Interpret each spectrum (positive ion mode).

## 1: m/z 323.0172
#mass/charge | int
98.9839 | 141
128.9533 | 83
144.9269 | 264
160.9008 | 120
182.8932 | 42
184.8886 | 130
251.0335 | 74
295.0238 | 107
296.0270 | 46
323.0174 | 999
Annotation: Likely inorganic or metal-containing ion. Retention 0.4 min.

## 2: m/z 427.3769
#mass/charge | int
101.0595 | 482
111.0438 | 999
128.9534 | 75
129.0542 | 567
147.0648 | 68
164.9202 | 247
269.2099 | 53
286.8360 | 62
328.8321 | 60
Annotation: Formula candidates: C26H51O4+, score 0.55. The first would be C26H50O4 as [M+H]+. Assuming C26H51O4+: main product ions: 269.2099 C16H29O3+, 147.0648 C6H11O4+, 129.0542 C6H9O3+, 111.0438 C6H7O2+, 101.0595 C5H9O2+. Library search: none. Retention 0.4 min.

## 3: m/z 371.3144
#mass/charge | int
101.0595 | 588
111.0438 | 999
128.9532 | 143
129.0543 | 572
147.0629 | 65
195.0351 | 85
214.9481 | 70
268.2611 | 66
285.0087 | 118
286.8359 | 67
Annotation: [M+H]+ of C22H42O4; best candidate, uncertain: Di(2-ethylhexyl) adipate, CCCCC(CC)COC(=O)CCCCC(=O)OCC(CC)CCCC. Likely class: Fatty Acyls. This scan alone may not settle the call. Retention 0.5 min.
Assigned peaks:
129.0543: C6H9O3+
111.0438: C6H7O2+
101.0595: C5H9O2+
Possible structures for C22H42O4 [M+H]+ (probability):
0.68 Di(2-ethylhexyl) adipate, CCCCC(CC)COC(=O)CCCCC(=O)OCC(CC)CCCC
0.06 Dioctyl adipate, CCCCCCCCOC(=O)CCCCC(=O)OCCCCCCCC
0.26 something else

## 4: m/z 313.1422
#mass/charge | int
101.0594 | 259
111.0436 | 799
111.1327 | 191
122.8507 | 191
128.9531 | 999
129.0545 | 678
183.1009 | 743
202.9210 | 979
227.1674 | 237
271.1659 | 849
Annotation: Tentative composition C19H21O4+. This scan alone may not settle the call. Retention 0.9 min.

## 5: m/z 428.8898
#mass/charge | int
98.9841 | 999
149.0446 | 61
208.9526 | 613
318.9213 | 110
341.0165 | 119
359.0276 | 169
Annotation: Ion formula C9H16Cl6O4P+; adduct and structure open. Retention 1.3 min.

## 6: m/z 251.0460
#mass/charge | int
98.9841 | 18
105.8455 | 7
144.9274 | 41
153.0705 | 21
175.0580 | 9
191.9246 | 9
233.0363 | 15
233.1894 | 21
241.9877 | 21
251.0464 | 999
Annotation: Likely inorganic or metal-containing ion. Retention 1.4 min.

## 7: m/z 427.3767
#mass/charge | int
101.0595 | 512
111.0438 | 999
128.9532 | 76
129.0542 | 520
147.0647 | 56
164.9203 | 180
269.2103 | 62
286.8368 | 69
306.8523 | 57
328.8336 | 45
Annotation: Ion C26H51O4+, likely [M+H]+ of C26H50O4; structure open. Likely class: Fatty Acyls. Retention 1.5 min.
Assigned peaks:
269.2103: C16H29O3+
147.0647: C6H11O4+
129.0542: C6H9O3+
111.0438: C6H7O2+
101.0595: C5H9O2+
Possible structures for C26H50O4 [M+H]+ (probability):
0.21 bis(8-methylnonyl) hexanedioate, CC(C)CCCCCCCOC(=O)CCCCC(=O)OCCCCCCCC(C)C
0.08 didecyl hexanedioate, CCCCCCCCCCOC(=O)CCCCC(=O)OCCCCCCCCCC
0.03 bis(5-methyl-2-propan-2-ylhexyl) hexanedioate, CC(C)CCC(COC(=O)CCCCC(=O)OCC(CCC(C)C)C(C)C)C(C)C
0.68 something else

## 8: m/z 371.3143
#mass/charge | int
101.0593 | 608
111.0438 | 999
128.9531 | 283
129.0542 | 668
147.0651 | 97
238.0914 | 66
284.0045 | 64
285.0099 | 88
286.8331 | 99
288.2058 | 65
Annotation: [M+H]+ of C22H42O4; best candidate, uncertain: Di(2-ethylhexyl) adipate, CCCCC(CC)COC(=O)CCCCC(=O)OCC(CC)CCCC. Likely class: Fatty Acyls. Retention 1.6 min.
Assigned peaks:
147.0651: C6H11O4+
129.0542: C6H9O3+
111.0438: C6H7O2+
101.0593: C5H9O2+
Possible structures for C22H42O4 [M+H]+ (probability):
0.54 Di(2-ethylhexyl) adipate, CCCCC(CC)COC(=O)CCCCC(=O)OCC(CC)CCCC
0.10 Dioctyl adipate, CCCCCCCCOC(=O)CCCCC(=O)OCCCCCCCC
0.36 something else

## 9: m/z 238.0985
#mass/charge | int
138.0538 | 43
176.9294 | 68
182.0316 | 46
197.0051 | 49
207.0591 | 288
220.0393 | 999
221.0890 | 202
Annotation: Ion formula C13H17ClNO+; adduct and structure open. This scan alone may not settle the call. Much of the strong signal is not assigned to this ion. Retention 1.8 min.

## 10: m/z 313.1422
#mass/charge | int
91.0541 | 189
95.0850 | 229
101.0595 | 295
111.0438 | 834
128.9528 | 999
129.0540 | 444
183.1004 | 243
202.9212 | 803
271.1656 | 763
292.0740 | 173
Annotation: Tentative composition C19H21O4+. This scan alone may not settle the call. Retention 2.0 min.

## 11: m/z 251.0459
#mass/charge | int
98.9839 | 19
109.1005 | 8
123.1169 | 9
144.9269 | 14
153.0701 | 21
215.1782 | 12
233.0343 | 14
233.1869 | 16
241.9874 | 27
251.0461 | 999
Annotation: Likely inorganic or metal-containing ion. Retention 2.5 min.

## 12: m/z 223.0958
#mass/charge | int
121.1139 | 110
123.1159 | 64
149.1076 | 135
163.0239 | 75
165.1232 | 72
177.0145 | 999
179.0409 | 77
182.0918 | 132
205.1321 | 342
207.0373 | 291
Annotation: By mass alone: 149.1076 C9H13N2+. No formula scored well. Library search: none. Retention 2.6 min.

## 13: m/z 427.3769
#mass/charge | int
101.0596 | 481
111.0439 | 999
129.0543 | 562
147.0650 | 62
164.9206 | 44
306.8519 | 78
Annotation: Ion C26H51O4+, likely [M+H]+ of C26H50O4; structure open. Likely class: Fatty Acyls. Retention 2.6 min.
Assigned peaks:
147.0650: C6H11O4+
129.0543: C6H9O3+
111.0439: C6H7O2+
101.0596: C5H9O2+
Possible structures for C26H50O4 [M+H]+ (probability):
0.21 bis(8-methylnonyl) hexanedioate, CC(C)CCCCCCCOC(=O)CCCCC(=O)OCCCCCCCC(C)C
0.08 didecyl hexanedioate, CCCCCCCCCCOC(=O)CCCCC(=O)OCCCCCCCCCC
0.03 bis(5-methyl-2-propan-2-ylhexyl) hexanedioate, CC(C)CCC(COC(=O)CCCCC(=O)OCC(CCC(C)C)C(C)C)C(C)C
0.68 something else

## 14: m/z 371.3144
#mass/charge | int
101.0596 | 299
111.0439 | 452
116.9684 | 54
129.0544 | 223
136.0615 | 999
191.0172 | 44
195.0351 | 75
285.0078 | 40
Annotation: Tentative composition C22H43O4+. Much of the strong signal is not assigned to this ion. Retention 2.7 min.

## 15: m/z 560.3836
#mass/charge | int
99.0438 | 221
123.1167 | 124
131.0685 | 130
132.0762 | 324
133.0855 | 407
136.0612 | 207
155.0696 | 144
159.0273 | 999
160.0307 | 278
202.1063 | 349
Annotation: By mass alone: 133.0855 C6H13O3+, 123.1167 C9H15+, 99.0438 C5H7O2+. Possible markers: 133.0855 (polyethylene glycol unit). No formula scored well. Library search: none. Retention 3.1 min.

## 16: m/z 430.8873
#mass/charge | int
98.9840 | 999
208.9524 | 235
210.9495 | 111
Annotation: Likely inorganic or metal-containing ion. Retention 3.5 min.

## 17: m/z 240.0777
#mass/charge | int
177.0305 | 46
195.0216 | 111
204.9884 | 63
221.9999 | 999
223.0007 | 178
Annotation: Ion formula C12H15ClNO2+; adduct and structure open. This scan alone may not settle the call. Much of the strong signal is not assigned to this ion. Retention 3.8 min.

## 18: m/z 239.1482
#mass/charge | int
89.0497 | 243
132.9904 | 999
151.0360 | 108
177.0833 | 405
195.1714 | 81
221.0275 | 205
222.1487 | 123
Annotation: Ion formula C10H23O6+; adduct and structure open. This scan alone may not settle the call. Much of the strong signal is not assigned to this ion. Retention 3.8 min.

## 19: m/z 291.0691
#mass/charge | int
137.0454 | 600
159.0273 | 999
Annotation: [M+Na]+ of C10H12N4O5; a weak lead is Inosine, O=c1nc[nH]c2c1ncn2C1OC(CO)C(O)C1O or something close to it. Retention 3.8 min.
Assigned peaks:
159.0273: C5H4N4NaO+
137.0454: C5H5N4O+
Possible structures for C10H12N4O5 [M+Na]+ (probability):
0.48 Inosine, O=c1nc[nH]c2c1ncn2C1OC(CO)C(O)C1O
0.52 something else

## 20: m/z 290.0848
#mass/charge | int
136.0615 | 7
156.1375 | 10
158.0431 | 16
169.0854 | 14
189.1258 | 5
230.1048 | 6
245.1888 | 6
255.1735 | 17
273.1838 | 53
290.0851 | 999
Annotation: Ion formula C10H13N5NaO4+; adduct and structure open. Another ion of the same compound would help confirm this. Retention 3.9 min.

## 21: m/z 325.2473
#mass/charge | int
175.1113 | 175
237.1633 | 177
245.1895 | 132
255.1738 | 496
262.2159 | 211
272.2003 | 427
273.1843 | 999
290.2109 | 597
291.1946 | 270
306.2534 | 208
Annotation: Tentative composition C18H33N2O3+. The call may need more than this one scan. Retention 4.2 min.

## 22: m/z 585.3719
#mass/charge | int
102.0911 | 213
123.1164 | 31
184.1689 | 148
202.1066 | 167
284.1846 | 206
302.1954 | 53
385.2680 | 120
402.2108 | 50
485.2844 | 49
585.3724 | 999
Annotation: Tentative composition C30H53N2O9+. Retention 4.2 min.
Assigned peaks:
585.3724: C30H53N2O9+ (precursor)
485.2844: C24H41N2O8+
402.2108: C19H32NO8+
385.2680: C20H37N2O5+
302.1954: C15H28NO5+
284.1846: C15H26NO4+
202.1066: C9H16NO4+
184.1689: C11H22NO+
123.1164: C9H15+
102.0911: C5H12NO+

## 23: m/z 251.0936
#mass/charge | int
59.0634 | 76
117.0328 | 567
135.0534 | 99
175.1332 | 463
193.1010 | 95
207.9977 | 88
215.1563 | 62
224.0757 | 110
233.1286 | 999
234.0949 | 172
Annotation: Ion formula C13H16ClN2O+; adduct and structure open. This scan alone may not settle the call. Much of the strong signal is not assigned to this ion. Retention 4.3 min.

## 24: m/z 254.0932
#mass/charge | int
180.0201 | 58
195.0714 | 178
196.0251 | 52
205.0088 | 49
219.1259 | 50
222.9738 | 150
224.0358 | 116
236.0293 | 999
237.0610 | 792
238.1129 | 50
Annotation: Ion formula C13H17ClNO2+; adduct and structure open. This scan alone may not settle the call. Much of the strong signal is not assigned to this ion. Retention 4.4 min.

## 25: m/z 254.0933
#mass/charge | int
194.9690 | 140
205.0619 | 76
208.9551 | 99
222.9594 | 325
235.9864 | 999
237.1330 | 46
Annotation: Ion formula C13H17ClNO2+; adduct and structure open. This scan alone may not settle the call. Much of the strong signal is not assigned to this ion. Retention 4.4 min.

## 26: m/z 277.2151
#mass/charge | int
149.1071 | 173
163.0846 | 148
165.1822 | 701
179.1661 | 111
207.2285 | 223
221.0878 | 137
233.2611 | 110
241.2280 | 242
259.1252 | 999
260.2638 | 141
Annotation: Ion formula C18H29O2+; adduct and structure open. This scan alone may not settle the call. Much of the strong signal is not assigned to this ion. Retention 4.6 min.

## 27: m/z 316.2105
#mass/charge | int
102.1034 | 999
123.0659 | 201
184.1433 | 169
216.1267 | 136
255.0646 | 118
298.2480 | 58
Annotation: Tentative composition C16H30NO5+. This scan alone may not settle the call. Retention 4.6 min.

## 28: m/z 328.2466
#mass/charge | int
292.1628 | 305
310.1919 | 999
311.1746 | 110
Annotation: Ion formula C18H34NO4+; adduct and structure open. This scan alone may not settle the call. Much of the strong signal is not assigned to this ion. Retention 4.7 min.

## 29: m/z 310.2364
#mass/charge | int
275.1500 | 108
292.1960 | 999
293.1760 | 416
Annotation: Tentative composition C18H32NO3+. Another ion of the same compound would help confirm this. Much of the strong signal is not assigned to this ion. Retention 4.7 min.

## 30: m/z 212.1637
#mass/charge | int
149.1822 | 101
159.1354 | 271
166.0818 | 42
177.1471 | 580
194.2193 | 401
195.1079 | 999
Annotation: Ion formula C12H22NO2+; adduct and structure open. This scan alone may not settle the call. Much of the strong signal is not assigned to this ion. Retention 4.8 min.

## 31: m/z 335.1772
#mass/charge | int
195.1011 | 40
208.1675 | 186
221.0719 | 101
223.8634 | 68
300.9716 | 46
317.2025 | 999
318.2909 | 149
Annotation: Ion formula C18H27N2O2S+; adduct and structure open. This scan alone may not settle the call. Retention 4.9 min.

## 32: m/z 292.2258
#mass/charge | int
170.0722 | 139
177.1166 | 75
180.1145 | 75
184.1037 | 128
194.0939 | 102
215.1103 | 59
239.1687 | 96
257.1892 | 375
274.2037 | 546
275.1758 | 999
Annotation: Tentative composition C18H30NO2+. Much of the strong signal is not assigned to this ion. Retention 4.9 min.

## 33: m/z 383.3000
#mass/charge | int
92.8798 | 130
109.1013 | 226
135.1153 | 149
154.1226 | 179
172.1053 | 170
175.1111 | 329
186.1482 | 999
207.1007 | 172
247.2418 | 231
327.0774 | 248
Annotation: By mass alone: 154.1226 C9H16NO+, 109.1013 C8H13+. Formula candidates: C20H39N4O3+, score 0.29. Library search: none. Retention 5.0 min.

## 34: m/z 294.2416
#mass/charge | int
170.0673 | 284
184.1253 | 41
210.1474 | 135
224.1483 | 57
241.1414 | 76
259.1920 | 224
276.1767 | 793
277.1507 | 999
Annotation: Ion formula C18H32NO2+; adduct and structure open. This scan alone may not settle the call. Much of the strong signal is not assigned to this ion. Retention 5.0 min.

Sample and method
Species: Mus musculus
Instrument: LTQ Orbitrap Velos
Material: brain cortex
Extract: MPLEx chloroform/methanol, lipid phase
Method: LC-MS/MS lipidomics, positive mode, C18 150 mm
Strain: C57BL/6J
Treatment: mock (PBS)
Time: 6 days
Title: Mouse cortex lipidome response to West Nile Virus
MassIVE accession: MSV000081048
